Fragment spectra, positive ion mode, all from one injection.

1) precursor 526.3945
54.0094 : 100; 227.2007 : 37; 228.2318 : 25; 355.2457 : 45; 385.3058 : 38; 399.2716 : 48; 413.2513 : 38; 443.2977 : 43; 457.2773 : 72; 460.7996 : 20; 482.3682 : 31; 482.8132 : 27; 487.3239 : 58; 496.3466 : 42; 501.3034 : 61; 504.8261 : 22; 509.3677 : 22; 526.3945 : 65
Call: Precursor loses NH3 to 509.3677. No formula scored well. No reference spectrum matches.

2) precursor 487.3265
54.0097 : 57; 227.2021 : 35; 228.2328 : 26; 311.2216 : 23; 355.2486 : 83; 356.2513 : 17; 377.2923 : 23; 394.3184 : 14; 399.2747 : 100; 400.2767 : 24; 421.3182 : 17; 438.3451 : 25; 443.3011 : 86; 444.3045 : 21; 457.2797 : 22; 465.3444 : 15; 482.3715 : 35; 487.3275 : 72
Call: No formula scored well. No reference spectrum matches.

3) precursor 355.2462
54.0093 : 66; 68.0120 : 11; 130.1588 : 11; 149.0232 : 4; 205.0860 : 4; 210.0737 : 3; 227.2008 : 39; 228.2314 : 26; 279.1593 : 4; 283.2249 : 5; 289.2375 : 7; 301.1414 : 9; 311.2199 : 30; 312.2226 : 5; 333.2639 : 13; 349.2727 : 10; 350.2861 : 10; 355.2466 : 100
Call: Fragments with one fitting formula: 130.1588 C8H20N+. No formula scored well. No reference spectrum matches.

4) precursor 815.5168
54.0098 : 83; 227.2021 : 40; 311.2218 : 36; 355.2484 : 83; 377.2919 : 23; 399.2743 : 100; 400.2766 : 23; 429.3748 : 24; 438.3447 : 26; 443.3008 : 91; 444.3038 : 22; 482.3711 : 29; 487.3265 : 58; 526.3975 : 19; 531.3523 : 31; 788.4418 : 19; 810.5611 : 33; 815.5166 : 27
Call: No formula scored well. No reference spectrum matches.

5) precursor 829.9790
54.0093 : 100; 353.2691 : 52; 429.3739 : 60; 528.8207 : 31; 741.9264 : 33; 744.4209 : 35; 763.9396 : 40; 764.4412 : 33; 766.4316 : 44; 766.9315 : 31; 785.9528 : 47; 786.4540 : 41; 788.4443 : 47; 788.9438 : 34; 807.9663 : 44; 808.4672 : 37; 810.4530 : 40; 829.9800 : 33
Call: No formula scored well. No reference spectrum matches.

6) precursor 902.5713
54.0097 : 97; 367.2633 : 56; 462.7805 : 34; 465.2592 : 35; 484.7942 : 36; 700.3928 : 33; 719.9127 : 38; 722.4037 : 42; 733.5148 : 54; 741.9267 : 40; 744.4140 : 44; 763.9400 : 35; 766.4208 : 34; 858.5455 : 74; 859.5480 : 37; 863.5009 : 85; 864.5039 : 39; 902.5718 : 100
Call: No formula scored well. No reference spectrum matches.

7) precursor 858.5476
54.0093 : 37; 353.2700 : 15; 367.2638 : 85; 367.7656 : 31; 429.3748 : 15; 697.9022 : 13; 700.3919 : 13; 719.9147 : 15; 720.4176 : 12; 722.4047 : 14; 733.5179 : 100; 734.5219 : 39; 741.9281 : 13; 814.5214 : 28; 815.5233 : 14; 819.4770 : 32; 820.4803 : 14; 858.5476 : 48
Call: No formula scored well. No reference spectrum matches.

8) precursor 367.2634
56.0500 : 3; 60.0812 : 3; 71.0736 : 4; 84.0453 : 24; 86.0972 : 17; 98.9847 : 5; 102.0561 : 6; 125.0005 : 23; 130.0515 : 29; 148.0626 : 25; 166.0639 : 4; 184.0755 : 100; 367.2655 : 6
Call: Fragments with one fitting formula: 86.0972 C5H12N+, 84.0453 C4H6NO+. No formula scored well. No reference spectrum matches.

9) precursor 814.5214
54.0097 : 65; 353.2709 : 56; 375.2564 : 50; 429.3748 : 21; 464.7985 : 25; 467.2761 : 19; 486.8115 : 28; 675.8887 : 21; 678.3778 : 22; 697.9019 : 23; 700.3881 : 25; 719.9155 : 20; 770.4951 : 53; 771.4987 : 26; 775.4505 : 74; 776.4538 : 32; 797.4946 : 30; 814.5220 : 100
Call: Precursor loses NH3 to 797.4946. No formula scored well. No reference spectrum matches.

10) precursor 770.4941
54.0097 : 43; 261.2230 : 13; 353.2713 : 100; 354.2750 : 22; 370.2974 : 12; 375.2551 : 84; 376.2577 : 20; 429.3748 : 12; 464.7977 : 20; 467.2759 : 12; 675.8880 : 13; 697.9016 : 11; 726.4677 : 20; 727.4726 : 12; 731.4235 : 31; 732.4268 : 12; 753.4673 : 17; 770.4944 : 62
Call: Precursor loses NH3 to 753.4673. No formula scored well. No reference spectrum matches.

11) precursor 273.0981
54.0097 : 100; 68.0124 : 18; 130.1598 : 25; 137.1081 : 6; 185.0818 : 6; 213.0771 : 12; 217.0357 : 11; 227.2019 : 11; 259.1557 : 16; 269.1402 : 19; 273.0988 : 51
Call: Precursor loses C4H8 to 217.0357, C2H4O2 to 213.0771. Fragments with one fitting formula: 137.1081 C8H13N2+. Ranked ion formulas (unconfirmed): C13H13N4O3+ (61% of fragment height). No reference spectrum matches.

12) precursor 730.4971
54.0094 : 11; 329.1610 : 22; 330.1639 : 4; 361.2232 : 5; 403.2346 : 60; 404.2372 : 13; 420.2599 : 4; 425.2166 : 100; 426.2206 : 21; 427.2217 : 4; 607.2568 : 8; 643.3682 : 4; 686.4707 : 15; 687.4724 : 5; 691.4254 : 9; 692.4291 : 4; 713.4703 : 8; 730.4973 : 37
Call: No formula scored well. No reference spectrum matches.

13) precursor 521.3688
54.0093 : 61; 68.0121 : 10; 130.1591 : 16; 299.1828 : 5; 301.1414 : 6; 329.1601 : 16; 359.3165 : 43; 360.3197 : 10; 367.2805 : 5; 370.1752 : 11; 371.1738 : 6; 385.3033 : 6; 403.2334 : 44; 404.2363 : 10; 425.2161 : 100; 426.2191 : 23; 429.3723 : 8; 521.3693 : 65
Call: Precursor loses C6H10O5 to 359.3165. Fragments with one fitting formula: 130.1591 C8H20N+. No formula scored well. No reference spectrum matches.

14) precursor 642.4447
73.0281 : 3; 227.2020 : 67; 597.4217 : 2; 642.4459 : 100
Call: Ranked ion formulas (unconfirmed): C31H64NO12+ (100% of fragment height). Under C31H64NO12+: fragment formulas: 227.2020 C14H27O2+, 73.0281 C3H5O2+. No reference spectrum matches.

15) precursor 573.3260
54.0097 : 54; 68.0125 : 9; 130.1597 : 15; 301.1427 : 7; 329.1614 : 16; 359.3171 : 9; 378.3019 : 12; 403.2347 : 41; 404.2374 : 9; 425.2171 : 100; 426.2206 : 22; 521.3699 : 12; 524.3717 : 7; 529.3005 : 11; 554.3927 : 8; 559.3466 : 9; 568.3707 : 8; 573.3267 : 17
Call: Fragments with one fitting formula: 130.1597 C8H20N+, 68.0125 C3H2NO+. No formula scored well. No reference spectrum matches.

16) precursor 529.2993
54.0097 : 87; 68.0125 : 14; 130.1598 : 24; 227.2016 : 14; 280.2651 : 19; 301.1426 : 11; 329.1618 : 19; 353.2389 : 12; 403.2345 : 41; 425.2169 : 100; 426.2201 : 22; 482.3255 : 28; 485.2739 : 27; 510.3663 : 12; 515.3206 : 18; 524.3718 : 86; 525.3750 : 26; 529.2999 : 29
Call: Fragments with one fitting formula: 130.1598 C8H20N+, 68.0125 C3H2NO+. No formula scored well. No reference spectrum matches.

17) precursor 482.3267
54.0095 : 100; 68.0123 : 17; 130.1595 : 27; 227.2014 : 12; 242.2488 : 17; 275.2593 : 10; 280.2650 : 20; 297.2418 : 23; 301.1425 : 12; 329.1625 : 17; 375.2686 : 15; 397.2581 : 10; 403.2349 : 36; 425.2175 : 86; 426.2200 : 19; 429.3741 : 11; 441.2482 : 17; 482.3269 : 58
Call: Fragments with one fitting formula: 130.1595 C8H20N+. No formula scored well. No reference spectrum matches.

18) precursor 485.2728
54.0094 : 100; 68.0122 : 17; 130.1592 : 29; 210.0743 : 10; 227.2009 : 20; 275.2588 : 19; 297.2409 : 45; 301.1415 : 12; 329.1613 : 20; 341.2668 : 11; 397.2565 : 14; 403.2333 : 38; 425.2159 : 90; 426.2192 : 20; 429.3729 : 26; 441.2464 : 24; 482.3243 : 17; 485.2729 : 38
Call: Fragments with one fitting formula: 130.1592 C8H20N+. No formula scored well. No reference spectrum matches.

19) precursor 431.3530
91.0539 : 9 [C7H7+]; 105.0695 : 6 [C8H9+]; 117.0704 : 6 [C9H9+]; 119.0852 : 6 [C9H11+]; 129.0705 : 11 [C10H9+]; 131.0857 : 8 [C10H11+]; 133.1004 : 9; 143.0855 : 7 [C11H11+]; 145.1010 : 8 [C11H13+]; 147.1172 : 7 [C11H15+]; 171.1174 : 20 [C13H15+]; 189.1283 : 25 [C13H17O+]; 207.1403 : 13; 233.2267 : 8 [C17H29+]; 377.3222 : 21 [C28H41+ (3 H2O lost)]; 395.3336 : 56 [C28H43O+ (2 H2O lost)]; 413.3452 : 60; 431.3553 : 100 [precursor]
Call: Ion C28H47O3+, likely [M+H]+ of C28H46O3; structure open. Estimated probability 0.85.
Ranked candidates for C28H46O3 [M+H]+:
Cerevisterol, CC(C)C(C)C=CC(C)C1CCC2C3=CC(O)C4(O)CC(O)CCC4(C)C3CCC21C, p=27%
CC(C)C(C)C=CC(C)C1CCC2C3CC(=O)C4CC(O)C(O)CC4(C)C3CCC12C, p=5%
CC(C)C(C)C=CC(C)C1CCC2C3=C(CCC21C)C1(C)CCC(O)CC1C(O)C3O, p=4%
CC(C)C(C)C1OC1C(C)C1CCC2C3CC(=O)C4CC(O)CCC4(C)C3CCC12C, p=3%
CC(C)C(C)C=CC(C)C1CCC2C1(C)CCC1C23CCC2(CC(O)CCC12C)OO3, p=3%
other, p=58%

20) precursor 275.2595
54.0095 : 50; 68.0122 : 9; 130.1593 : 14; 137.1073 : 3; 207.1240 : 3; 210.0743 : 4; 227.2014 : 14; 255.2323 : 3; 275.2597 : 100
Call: Best ion formula, uncertain: C16H35O3+. This ion alone may not settle the call.

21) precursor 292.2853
54.0096 : 51; 68.0122 : 9; 130.1593 : 15; 137.1074 : 4; 210.0741 : 4; 227.2012 : 14; 275.2594 : 100 [C16H35O3+ (NH3 lost)]; 276.2622 : 17; 280.2645 : 7; 292.2854 : 16 [precursor]
Call: [M+NH4]+ of C16H34O3; a weak lead is 2-(2-dodecoxyethoxy)ethanol, CCCCCCCCCCCCOCCOCCO or something close to it. A better scan would help confirm this. Estimated probability 0.63.
Ranked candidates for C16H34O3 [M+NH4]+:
2-(2-dodecoxyethoxy)ethanol, CCCCCCCCCCCCOCCOCCO, p=63%
other, p=37%

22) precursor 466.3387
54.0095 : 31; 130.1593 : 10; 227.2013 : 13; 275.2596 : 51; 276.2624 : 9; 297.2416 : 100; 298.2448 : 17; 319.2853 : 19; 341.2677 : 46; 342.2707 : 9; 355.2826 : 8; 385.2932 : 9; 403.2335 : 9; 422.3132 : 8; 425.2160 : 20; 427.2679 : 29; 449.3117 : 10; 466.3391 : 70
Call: Precursor loses NH3 to 449.3117. Fragments with one fitting formula: 130.1593 C8H20N+. No formula scored well. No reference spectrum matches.

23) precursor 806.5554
184.0735 : 38 [C5H15NO4P+]; 770.5330 : 4 [C42H77NO9P+ (2 H2O lost)]; 788.5432 : 7 [C42H79NO10P+ (H2O lost)]; 806.5570 : 100 [precursor]
Call: Best ion formula, uncertain: C42H81NO11P+. Class: Glycerophospholipids. Estimated probability 0.51.

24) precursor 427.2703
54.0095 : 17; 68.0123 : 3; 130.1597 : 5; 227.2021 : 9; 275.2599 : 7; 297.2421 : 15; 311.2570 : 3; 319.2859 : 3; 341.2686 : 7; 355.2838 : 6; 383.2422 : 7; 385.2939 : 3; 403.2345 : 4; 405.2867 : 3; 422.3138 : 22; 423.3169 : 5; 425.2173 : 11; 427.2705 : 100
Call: Precursor loses C3H2O3 to 341.2686. Fragments with one fitting formula: 130.1597 C8H20N+. No formula scored well. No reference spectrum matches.

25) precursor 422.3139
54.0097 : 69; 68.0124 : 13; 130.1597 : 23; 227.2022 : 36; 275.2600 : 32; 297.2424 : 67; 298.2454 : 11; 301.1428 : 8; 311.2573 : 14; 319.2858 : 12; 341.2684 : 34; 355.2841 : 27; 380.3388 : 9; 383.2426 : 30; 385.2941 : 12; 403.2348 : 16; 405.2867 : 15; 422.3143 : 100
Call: Precursor loses NH3 to 405.2867. Ranked ion formulas (unconfirmed): C21H44NO7+ (69% of fragment height). Under C21H44NO7+: fragment formulas: 405.2867 C21H41O7+, 341.2684 C20H37O4+, 319.2858 C18H39O4+, 311.2573 C19H35O3+, 297.2424 C18H33O3+, 275.2600 C16H35O3+, 227.2022 C14H27O2+. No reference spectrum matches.
